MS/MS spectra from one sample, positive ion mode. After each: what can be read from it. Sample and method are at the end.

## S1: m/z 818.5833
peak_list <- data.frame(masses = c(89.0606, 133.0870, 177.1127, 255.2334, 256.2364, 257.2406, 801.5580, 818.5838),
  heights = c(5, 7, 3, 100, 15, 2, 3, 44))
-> Best ion formula, uncertain: C40H84NO15+. A better scan would help confirm this. Eluted at 6.8 min.

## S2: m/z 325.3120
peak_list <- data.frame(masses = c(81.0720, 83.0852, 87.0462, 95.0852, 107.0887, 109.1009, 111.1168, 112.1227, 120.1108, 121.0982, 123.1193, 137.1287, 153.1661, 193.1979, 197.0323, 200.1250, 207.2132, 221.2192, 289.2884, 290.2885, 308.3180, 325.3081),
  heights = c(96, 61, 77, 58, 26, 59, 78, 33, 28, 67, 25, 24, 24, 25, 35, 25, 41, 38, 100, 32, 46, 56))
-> The ion is C21H41O2+. A better scan would help confirm this. Much of the strong signal is not assigned to this ion. Eluted at 7.1 min.

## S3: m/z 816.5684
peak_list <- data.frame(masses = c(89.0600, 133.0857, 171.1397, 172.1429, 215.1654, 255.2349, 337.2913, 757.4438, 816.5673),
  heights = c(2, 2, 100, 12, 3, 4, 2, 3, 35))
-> Best ion formula, uncertain: C40H82NO15+. Another ion of the same compound would help confirm this. Eluted at 7.0 min.

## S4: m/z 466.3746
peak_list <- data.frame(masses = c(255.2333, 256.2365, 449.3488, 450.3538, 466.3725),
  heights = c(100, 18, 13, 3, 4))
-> Best ion formula, uncertain: C24H52NO7+. A better scan would help confirm this. Eluted at 7.0 min.

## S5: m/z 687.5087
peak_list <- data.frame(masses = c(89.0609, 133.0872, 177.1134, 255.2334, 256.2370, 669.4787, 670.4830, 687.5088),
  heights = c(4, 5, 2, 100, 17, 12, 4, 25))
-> Best ion formula, uncertain: C35H73O12+. What was isolated is the M+2 isotope of that ion. Eluted at 6.9 min.

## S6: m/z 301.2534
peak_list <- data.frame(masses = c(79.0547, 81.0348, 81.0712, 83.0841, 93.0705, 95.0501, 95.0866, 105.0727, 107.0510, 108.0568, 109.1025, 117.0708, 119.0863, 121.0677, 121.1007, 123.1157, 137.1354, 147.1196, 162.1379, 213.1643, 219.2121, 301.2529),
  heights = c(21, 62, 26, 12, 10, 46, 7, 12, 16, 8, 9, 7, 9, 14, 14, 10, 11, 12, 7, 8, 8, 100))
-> The ion is C21H33O+. A better scan would help confirm this. Eluted at 7.1 min.

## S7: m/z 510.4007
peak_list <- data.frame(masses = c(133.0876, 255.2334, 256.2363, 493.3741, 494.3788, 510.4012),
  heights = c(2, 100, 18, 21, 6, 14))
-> Best ion formula, uncertain: C26H56NO8+. This spectrum alone may not be enough to confirm it. Eluted at 7.0 min.

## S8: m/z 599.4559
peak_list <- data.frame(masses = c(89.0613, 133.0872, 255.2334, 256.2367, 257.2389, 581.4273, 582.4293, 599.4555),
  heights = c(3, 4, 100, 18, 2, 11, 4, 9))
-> Best ion formula, uncertain: C31H65O10+. What was isolated is the M+2 isotope of that ion. Eluted at 6.9 min.

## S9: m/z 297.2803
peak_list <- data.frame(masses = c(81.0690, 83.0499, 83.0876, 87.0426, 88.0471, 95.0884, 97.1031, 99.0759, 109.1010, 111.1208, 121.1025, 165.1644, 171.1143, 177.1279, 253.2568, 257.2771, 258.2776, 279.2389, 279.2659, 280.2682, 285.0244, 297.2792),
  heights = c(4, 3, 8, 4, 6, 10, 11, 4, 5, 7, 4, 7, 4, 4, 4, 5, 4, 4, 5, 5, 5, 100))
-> Best ion formula, uncertain: C19H37O2+. Eluted at 7.1 min.

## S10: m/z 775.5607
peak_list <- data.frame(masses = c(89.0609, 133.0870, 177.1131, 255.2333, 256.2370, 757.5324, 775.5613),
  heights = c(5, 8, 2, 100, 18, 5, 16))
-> Best ion formula, uncertain: C39H81O14+. What was isolated is the M+2 isotope of that ion. Eluted at 6.8 min.

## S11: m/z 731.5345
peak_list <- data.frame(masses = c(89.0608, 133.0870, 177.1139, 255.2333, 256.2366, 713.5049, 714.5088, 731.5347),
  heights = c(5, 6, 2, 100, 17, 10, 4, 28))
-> Best ion formula, uncertain: C37H77O13+. What was isolated is the M+2 isotope of that ion. Eluted at 6.8 min.

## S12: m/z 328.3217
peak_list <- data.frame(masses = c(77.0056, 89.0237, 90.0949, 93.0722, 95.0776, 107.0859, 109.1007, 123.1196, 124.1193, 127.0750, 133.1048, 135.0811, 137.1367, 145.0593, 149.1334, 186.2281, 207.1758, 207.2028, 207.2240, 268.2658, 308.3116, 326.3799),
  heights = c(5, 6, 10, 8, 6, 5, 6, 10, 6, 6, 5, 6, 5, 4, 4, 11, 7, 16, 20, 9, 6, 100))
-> The ion is C20H42NO2+. A better scan would help confirm this. Much of the strong signal is not assigned to this ion. Eluted at 7.1 min.

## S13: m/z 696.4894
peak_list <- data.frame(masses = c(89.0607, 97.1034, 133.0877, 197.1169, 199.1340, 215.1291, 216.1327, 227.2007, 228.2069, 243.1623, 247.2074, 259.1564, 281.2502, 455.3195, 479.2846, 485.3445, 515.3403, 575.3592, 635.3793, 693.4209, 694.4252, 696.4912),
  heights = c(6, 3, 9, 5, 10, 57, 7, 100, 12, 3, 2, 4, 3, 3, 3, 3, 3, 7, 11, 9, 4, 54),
  annotation = c(NA, NA, NA, "C11H17O3+", NA, "C14H17NO+•", NA, "C14H27O2+", NA, NA, NA, NA, NA, NA, NA, NA, NA, NA, NA, NA, NA, "precursor"))
-> Best ion formula, uncertain: C35H70NO12+. (p = 0.78). Eluted at 7.0 min.

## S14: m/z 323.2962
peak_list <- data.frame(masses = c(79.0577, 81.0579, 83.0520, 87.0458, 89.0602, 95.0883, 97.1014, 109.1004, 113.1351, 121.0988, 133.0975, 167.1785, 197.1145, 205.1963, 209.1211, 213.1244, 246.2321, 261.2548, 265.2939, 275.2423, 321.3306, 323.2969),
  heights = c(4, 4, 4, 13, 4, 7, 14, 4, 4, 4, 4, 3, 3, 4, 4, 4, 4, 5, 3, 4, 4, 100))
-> By mass alone: 109.1004 C8H13+, 97.1014 C7H13+, 89.0602 C4H9O2+. Formula: undetermined. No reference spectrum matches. Eluted at 7.2 min.

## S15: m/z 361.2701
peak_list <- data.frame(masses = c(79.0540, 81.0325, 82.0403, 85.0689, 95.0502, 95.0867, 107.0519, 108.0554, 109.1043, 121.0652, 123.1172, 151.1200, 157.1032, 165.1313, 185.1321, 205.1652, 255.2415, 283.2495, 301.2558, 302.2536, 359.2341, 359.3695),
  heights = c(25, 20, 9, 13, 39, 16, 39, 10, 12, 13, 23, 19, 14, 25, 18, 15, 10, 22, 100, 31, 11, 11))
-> By mass alone: 123.1172 C9H15+, 121.0652 C8H9O+, 79.0540 C6H7+. Formula: undetermined. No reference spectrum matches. Eluted at 7.1 min.

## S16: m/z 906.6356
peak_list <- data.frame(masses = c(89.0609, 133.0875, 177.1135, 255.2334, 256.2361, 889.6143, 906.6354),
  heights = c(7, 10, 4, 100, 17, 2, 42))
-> Best ion formula, uncertain: C62H84NO4+. Another ion of the same compound would help confirm this. Eluted at 6.8 min.

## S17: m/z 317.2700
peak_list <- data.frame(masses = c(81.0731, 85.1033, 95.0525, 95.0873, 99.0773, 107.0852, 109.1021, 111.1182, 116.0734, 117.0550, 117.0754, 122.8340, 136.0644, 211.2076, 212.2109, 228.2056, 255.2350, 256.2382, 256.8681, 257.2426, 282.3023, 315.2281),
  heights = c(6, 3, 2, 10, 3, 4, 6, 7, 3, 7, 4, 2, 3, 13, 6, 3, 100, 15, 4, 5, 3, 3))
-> Best ion formula, uncertain: C18H37O4+. A better scan would help confirm this. Much of the strong signal is not assigned to this ion. Eluted at 7.0 min.

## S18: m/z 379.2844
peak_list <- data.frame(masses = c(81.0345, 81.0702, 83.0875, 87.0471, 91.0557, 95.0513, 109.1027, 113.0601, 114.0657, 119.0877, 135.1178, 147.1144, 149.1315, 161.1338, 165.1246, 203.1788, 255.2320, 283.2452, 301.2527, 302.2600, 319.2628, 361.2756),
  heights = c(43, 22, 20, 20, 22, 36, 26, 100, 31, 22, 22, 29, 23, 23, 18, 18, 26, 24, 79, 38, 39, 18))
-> The ion is C23H39O4+. A better scan would help confirm this. Eluted at 7.1 min.

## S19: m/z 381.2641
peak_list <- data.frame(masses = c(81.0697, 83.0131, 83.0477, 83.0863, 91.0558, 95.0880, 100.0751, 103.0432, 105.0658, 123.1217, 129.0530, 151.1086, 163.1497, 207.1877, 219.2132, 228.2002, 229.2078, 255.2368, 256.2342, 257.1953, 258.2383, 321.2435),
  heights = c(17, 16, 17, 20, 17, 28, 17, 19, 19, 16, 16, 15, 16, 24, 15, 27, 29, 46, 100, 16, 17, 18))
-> Best ion formula, uncertain: C22H37O5+. Much of the strong signal is not assigned to this ion. Eluted at 7.0 min.

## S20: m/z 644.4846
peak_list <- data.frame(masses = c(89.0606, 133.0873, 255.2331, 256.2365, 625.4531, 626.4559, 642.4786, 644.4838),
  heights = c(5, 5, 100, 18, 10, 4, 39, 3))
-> Best ion formula, uncertain: C34H71KNO7+. Another ion of the same compound would help confirm this. Eluted at 6.9 min.

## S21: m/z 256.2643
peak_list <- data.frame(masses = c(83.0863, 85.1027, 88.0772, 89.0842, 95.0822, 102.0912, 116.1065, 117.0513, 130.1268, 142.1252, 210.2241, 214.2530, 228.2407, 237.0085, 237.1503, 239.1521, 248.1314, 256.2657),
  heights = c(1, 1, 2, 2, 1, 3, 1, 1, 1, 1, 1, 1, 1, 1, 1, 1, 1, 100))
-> Mass differences fit C2H2O to 214.2530. By mass alone: 83.0863 C6H11+. Formula: undetermined. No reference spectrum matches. Eluted at 7.0 min.

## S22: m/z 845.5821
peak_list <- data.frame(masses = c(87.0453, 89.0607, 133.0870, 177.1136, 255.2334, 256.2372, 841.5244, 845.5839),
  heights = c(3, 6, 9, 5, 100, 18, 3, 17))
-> Best ion formula, uncertain: C42H85O16+. Another ion of the same compound would help confirm this. Eluted at 6.8 min.

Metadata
Source: Homo sapiens
MS platform: maXis
Study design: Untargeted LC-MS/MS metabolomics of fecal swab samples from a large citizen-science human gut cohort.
Material: feces
Extract: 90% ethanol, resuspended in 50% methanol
Dataset: AmericanGut3K dataset
